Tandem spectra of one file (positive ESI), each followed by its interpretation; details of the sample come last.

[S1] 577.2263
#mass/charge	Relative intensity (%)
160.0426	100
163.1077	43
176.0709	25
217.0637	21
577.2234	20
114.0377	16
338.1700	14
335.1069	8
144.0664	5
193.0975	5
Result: Low-mass fragments fit 163.1077 C6H15N2O3+, 144.0664 C6H10NO3+. Observed at 5.5 min.

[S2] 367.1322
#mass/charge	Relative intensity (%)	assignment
160.0428	100	C6H10NO2S+
367.1322	32	C17H23N2O5S+ precursor
114.0373	32	C5H8NS+
91.0544	30	C7H7+
217.0645	25
335.1061	22	C16H19N2O4S+ (loss of CH4O)
220.0431	21	C11H10NO2S+ (loss of C6H13NO3)
202.0325	15	C11H8NOS+ (loss of C6H15NO4)
208.0973	12	C11H14NO3+ (loss of C6H9NO2S)
203.0817	9	C11H11N2O2+ (loss of C6H12O3S)
Result: Ion formula probably C17H23N2O5S+. Confidence 0.64. Observed at 5.7 min.

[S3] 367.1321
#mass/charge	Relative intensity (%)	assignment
160.0429	100	C6H10NO2S+
367.1326	34	C17H23N2O5S+ precursor
91.0545	31	C7H7+
114.0374	30	C5H8NS+
335.1063	27	C16H19N2O4S+ (loss of CH4O)
217.0645	26
220.0431	21	C11H10NO2S+ (loss of C6H13NO3)
202.0325	16	C11H8NOS+ (loss of C6H15NO4)
208.0970	13	C11H14NO3+ (loss of C6H9NO2S)
203.0819	9	C11H11N2O2+ (loss of C6H12O3S)
Result: Ion formula probably C17H23N2O5S+. Confidence 0.64. Observed at 5.7 min.

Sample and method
Source: Mus musculus
Acquired on: impact II
Preparation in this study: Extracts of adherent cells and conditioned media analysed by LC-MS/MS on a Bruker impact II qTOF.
Run details: treatment: exposed to B. thailandensis; material: conditioned medium; dose: MOI 20; strain: RAW264.7; time: 3 h post exposure
Title: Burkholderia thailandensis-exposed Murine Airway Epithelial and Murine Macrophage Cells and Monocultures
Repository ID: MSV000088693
